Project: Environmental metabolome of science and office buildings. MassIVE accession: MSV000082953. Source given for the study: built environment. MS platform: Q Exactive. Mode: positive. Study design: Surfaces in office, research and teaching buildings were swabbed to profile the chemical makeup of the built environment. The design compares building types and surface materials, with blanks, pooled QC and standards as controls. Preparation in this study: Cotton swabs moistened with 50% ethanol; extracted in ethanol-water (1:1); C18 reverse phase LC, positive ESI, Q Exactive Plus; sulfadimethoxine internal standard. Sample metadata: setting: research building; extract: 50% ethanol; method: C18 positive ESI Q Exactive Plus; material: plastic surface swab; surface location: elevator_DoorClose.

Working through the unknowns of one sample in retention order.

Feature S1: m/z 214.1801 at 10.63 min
55.0545:6 [C4H7+]; 67.0543:17 [C5H7+]; 69.0699:15 [C5H9+]; 71.0492:8 [C4H7O+]; 81.0699:41 [C6H9+]; 83.0854:21 [C6H11+]; 85.0648:17 [C5H9O+]; 88.0756:18; 91.0541:5 [C7H7+]; 93.0700:6 [C7H9+]; 95.0855:100 [C7H11+]; 97.0647:16 [C6H9O+]; 97.1010:7 [C7H13+]; 99.0805:7 [C6H11O+]; 105.0699:9 [C8H9+]; 107.0853:6 [C8H11+]; 109.1011:22 [C8H13+]; 111.0551:8; 119.0854:15 [C9H11+]; 122.0714:8; 132.0556:22; 133.0630:6; 133.1011:15 [C10H13+]; 135.1168:10 [C10H15+]; 137.1323:12 [C10H17+]; 146.0709:6; 161.1323:64 [C12H17+]; 172.1691:8 [C10H22NO+]; 173.0820:52; 174.0767:14; 174.0897:48; 174.1273:8; 179.1429:35 [C12H19O+]; 187.0977:8; 197.1535:17 [C12H21O2+]; 214.1797:18 [precursor]
What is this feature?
C12H24NO2+; most likely C12H20O2 as [M+NH4]+. No structure assigned.

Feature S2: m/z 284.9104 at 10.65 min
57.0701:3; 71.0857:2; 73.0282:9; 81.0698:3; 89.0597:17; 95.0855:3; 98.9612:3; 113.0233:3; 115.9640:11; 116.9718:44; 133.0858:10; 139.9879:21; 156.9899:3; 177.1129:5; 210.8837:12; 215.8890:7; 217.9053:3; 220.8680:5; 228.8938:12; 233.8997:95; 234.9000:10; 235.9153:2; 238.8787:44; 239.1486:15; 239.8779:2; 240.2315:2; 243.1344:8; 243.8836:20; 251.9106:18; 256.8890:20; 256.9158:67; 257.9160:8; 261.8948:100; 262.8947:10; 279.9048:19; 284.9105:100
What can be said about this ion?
Reads as inorganic or metal-containing ion.

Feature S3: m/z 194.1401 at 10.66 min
56.0498:16 [C3H6N+]; 58.0653:16 [C3H8N+]; 59.0606:22 [C2H7N2+]; 70.0652:23 [C4H8N+]; 83.0604:34 [C4H7N2+]; 85.0759:20 [C4H9N2+]; 89.0596:59; 95.0604:19 [C5H7N2+]; 96.0808:26 [C6H10N+]; 97.0760:20 [C5H9N2+]; 109.0760:28 [C6H9N2+]; 110.0713:45 [C5H8N3+]; 111.0441:21; 111.0803:12; 111.0916:47 [C6H11N2+]; 112.0506:12; 112.0870:51 [C5H10N3+]; 122.0713:16 [C6H8N3+]; 124.0868:20 [C6H10N3+]; 125.0597:40; 133.0856:19; 135.0439:18; 135.0916:14 [C8H11N2+]; 136.0869:80 [C7H10N3+]; 138.0662:20; 149.0820:21 [C7H9N4+]; 150.1023:24 [C8H12N3+]; 151.0975:50 [C7H11N4+]; 152.0814:21; 152.1180:36 [C8H14N3+]; 153.0546:83; 153.0758:20; 153.1134:70 [C7H13N4+]; 163.0388:12; 177.1133:53; 194.1399:100 [precursor]
What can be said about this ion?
Best ion formula, uncertain: C9H16N5+.

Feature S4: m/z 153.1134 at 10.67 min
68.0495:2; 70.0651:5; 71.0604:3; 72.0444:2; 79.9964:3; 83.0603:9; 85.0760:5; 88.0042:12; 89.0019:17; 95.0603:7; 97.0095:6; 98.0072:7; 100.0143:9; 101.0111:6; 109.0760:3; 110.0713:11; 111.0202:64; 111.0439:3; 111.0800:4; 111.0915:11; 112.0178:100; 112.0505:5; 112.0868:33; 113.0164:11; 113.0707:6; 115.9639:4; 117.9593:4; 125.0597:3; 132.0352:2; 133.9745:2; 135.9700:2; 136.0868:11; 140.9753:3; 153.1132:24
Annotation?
Ion formula C7H13N4+; adduct and structure open. A better scan would help confirm this. Much of the strong signal is not assigned to this ion.

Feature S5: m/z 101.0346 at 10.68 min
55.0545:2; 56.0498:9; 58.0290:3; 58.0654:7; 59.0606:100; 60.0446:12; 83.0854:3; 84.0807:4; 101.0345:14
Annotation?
C3H5N2O2+; most likely C3H4N2O2 as [M+H]+. No structure assigned. Much of the strong signal is not assigned to this ion.

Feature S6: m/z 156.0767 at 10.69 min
56.0498:6 [C3H6N+]; 58.0654:5 [C3H8N+]; 59.0368:5; 59.0606:6 [C2H7N2+]; 69.0448:45 [C3H5N2+]; 69.0699:5 [C5H9+]; 70.0652:13 [C4H8N+]; 71.0604:4 [C3H7N2+]; 72.0808:11 [C4H10N+]; 73.0761:5 [C3H9N2+]; 83.0603:7 [C4H7N2+]; 84.0556:6 [C3H6N3+]; 85.0397:5 [C3H5N2O+]; 85.0760:7 [C4H9N2+]; 87.0916:5; 97.0651:6; 97.0760:22 [C5H9N2+]; 98.0474:58; 98.0713:5 [C4H8N3+]; 98.0964:13; 109.0760:7; 110.0713:100 [C5H8N3+]; 111.0916:17; 112.0870:18 [C5H10N3+]; 113.0709:5 [C5H9N2O+]; 113.1072:8; 114.0166:5; 114.0662:11 [C4H8N3O+]; 114.0913:68; 114.1025:25; 115.0501:15 [C4H7N2O2+]; 115.0946:7; 138.1024:18; 139.0741:60 [C6H9N3O+•]; 139.1223:7; 156.0769:9 [precursor]
Which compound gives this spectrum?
Tentatively histidine, NC(Cc1c[nH]cn1)C(=O)O (C6H9N3O2, [M+H]+).
Ranked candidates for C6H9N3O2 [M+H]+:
histidine, NC(Cc1c[nH]cn1)C(=O)O: 0.56
something else: 0.44

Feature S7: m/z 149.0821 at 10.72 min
66.0339:3; 67.0292:100 [C3H3N2+]; 68.0325:3; 68.0495:4 [C4H6N+]; 81.0447:3; 105.0335:17; 107.0603:11 [C6H7N2+]; 108.0567:5; 108.0682:24 [C6H8N2+•]; 109.0765:5 [C6H9N2+]; 110.0838:3; 122.0712:16 [C6H8N3+]; 140.0818:6; 149.0819:53 [precursor]
Identity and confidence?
C7H9N4+; most likely C7H8N4 as [M+H]+. No structure assigned.
Ranked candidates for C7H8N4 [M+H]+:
(4,6-Dimethylpyrimidin-2-yl)cyanamide, Cc1cc(C)nc(NC#N)n1: 0.09
(2,6-dimethylpyrimidin-4-yl)cyanamide, Cc1cc(NC#N)nc(C)n1: 0.09
5,7-dimethyl-[1,2,4]triazolo[1,5-a]pyrimidine, Cc1cc(C)n2ncnc2n1: 0.06
something else: 0.76

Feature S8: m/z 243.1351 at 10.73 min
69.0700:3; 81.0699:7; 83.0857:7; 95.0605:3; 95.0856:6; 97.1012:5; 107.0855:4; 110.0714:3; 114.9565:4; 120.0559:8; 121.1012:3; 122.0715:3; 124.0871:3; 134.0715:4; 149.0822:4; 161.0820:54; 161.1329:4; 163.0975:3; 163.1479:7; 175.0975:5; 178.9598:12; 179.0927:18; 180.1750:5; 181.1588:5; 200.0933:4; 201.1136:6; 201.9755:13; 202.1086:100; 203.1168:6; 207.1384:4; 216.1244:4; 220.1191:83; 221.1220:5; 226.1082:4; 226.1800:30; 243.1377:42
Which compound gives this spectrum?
Ion formula C12H15N6+; adduct and structure open. Another ion of the same compound would help confirm this.

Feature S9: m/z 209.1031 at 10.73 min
55.0181:16 [C3H3O+]; 56.0498:19 [C3H6N+]; 59.0607:18 [C2H7N2+]; 70.0652:21 [C4H8N+]; 81.0699:19 [C6H9+]; 83.0603:18 [C4H7N2+]; 95.0855:24 [C7H11+]; 97.0760:29 [C5H9N2+]; 98.0712:20 [C4H8N3+]; 107.0856:18; 109.0761:20 [C6H9N2+]; 110.0715:24 [C5H8N3+]; 111.0553:20 [C5H7N2O+]; 111.0915:28 [C6H11N2+]; 112.0869:26 [C5H10N3+]; 117.9595:17; 122.0713:45 [C6H8N3+]; 123.0799:23; 124.0872:21 [C6H10N3+]; 125.0820:35 [C5H9N4+]; 138.1025:31 [C7H12N3+]; 139.0977:16 [C6H11N4+]; 141.0544:40; 150.0660:16 [C7H8N3O+]; 150.1022:38 [C8H12N3+]; 163.0978:89 [C8H11N4+]; 164.0817:27 [C8H10N3O+]; 165.1134:24 [C8H13N4+]; 166.1088:25; 167.0928:32 [C7H11N4O+]; 167.1291:15; 169.0494:100; 173.1327:17; 177.0547:15; 191.1290:18; 209.1035:24 [precursor]
Best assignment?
Best ion formula, uncertain: C9H13N4O2+. A better scan would help confirm this.

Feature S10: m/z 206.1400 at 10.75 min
56.0497:13 [C3H6N+]; 58.0654:12 [C3H8N+]; 73.0648:34; 83.0602:17 [C4H7N2+]; 95.0604:14 [C5H7N2+]; 97.0759:17 [C5H9N2+]; 98.0713:13 [C4H8N3+]; 109.0760:17 [C6H9N2+]; 110.0713:16 [C5H8N3+]; 111.0915:11 [C6H11N2+]; 112.0868:26 [C5H10N3+]; 115.9640:24; 116.0527:32; 122.0712:25 [C6H8N3+]; 123.0667:12 [C5H7N4+]; 123.0913:17 [C7H11N2+]; 124.0868:37 [C6H10N3+]; 133.9745:12; 136.0868:12 [C7H10N3+]; 137.0821:29 [C6H9N4+]; 138.1024:15 [C7H12N3+]; 148.0868:32 [C8H10N3+]; 150.1025:10 [C8H12N3+]; 156.9904:15; 161.0817:10 [C8H9N4+]; 163.0974:28 [C8H11N4+]; 164.0928:27 [C7H10N5+]; 164.1179:20 [C9H14N3+]; 165.0545:11; 165.0765:30; 165.1133:76 [C8H13N4+]; 166.0972:15; 179.0928:13; 189.1131:28 [C10H13N4+]; 191.1428:17; 206.1395:100 [precursor]
Which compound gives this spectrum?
Best ion formula, uncertain: C10H16N5+. A better scan would help confirm this.

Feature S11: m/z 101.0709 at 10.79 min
56.0498:7 [C3H6N+]; 58.0290:3; 58.0654:5 [C3H8N+]; 59.0606:100 [C2H7N2+]; 60.0446:11 [C2H6NO+]; 84.0807:3; 101.0709:10 [precursor]
What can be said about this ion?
C4H9N2O+; most likely C4H8N2O as [M+H]+. No structure assigned.

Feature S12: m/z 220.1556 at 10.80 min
56.0498:7 [C3H6N+]; 59.0606:11 [C2H7N2+]; 68.0495:7 [C4H6N+]; 70.0653:7 [C4H8N+]; 83.0603:8 [C4H7N2+]; 85.0760:7 [C4H9N2+]; 87.0440:7; 95.0603:12 [C5H7N2+]; 97.0760:14 [C5H9N2+]; 98.0714:10 [C4H8N3+]; 109.0760:14 [C6H9N2+]; 110.0713:21 [C5H8N3+]; 111.0916:14 [C6H11N2+]; 112.0869:25 [C5H10N3+]; 120.0557:8 [C6H6N3+]; 122.0713:11 [C6H8N3+]; 123.0915:8 [C7H11N2+]; 124.0869:12 [C6H10N3+]; 134.0708:7 [C7H8N3+]; 136.0870:23 [C7H10N3+]; 137.0821:55 [C6H9N4+]; 137.1066:7 [C8H13N2+]; 138.1023:17 [C7H12N3+]; 150.1026:7 [C8H12N3+]; 151.0972:10 [C7H11N4+]; 161.0819:15 [C8H9N4+]; 162.1024:14 [C9H12N3+]; 163.0974:8 [C8H11N4+]; 177.1132:21; 178.1083:41 [C8H12N5+]; 178.1340:7 [C10H16N3+]; 179.0927:100; 179.1278:18; 202.1088:9; 203.1291:14 [C11H15N4+]; 220.1549:42 [precursor]
Identity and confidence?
Best ion formula, uncertain: C11H18N5+.

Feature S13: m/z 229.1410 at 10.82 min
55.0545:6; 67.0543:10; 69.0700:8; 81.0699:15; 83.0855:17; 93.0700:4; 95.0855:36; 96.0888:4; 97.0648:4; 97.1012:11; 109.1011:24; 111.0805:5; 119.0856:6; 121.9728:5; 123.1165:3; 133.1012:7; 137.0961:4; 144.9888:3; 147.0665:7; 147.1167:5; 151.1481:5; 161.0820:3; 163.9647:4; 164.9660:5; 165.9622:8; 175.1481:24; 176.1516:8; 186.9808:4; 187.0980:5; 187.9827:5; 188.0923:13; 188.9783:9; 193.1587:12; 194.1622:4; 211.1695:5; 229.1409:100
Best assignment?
No annotation.

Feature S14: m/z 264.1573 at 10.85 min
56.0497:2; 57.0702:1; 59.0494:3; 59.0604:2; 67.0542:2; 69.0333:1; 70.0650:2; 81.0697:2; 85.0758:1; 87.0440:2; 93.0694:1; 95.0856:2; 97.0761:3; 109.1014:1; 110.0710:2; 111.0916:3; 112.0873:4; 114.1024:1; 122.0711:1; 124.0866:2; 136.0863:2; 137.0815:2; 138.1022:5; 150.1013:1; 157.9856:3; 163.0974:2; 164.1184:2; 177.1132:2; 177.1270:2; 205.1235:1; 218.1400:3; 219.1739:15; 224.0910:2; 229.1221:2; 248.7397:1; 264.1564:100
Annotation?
Fragments with one fitting formula: 163.0974 C8H11N4+, 114.1024 C5H12N3+, 111.0916 C6H11N2+, 109.1014 C8H13+, 97.0761 C5H9N2+, 95.0856 C7H11+, 93.0694 C7H9+, 87.0440 C4H7O2+, 85.0758 C4H9N2+, 81.0697 C6H9+, 70.0650 C4H8N+, 69.0333 C4H5O+, 67.0542 C5H7+, 59.0604 C2H7N2+, 59.0494 C3H7O+, 57.0702 C4H9+, 56.0497 C3H6N+.

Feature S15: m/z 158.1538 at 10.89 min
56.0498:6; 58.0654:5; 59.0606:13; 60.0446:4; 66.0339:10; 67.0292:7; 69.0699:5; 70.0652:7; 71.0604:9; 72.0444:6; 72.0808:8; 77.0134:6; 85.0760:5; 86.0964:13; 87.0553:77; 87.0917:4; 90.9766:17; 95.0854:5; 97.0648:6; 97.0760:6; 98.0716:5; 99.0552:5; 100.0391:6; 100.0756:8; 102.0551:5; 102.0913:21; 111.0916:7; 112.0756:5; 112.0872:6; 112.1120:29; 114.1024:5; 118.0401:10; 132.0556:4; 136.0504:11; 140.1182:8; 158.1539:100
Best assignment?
C9H20NO+; most likely C9H19NO as [M+H]+. No structure assigned.

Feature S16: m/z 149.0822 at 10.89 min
66.0340:3; 67.0292:100 [C3H3N2+]; 68.0325:2; 68.0495:4; 81.0447:3; 85.0396:2; 105.0335:14; 107.0603:11 [C6H7N2+]; 108.0562:5 [C5H6N3+]; 108.0683:14 [C6H8N2+•]; 109.0762:7 [C6H9N2+]; 110.0838:3; 122.0712:16 [C6H8N3+]; 140.0818:6; 149.0819:52 [precursor]
Which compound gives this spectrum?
C7H9N4+; most likely C7H8N4 as [M+H]+. No structure assigned.
Ranked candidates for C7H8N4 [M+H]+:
(4,6-Dimethylpyrimidin-2-yl)cyanamide, Cc1cc(C)nc(NC#N)n1: 0.09
(2,6-dimethylpyrimidin-4-yl)cyanamide, Cc1cc(NC#N)nc(C)n1: 0.09
5,7-dimethyl-[1,2,4]triazolo[1,5-a]pyrimidine, Cc1cc(C)n2ncnc2n1: 0.06
something else: 0.76
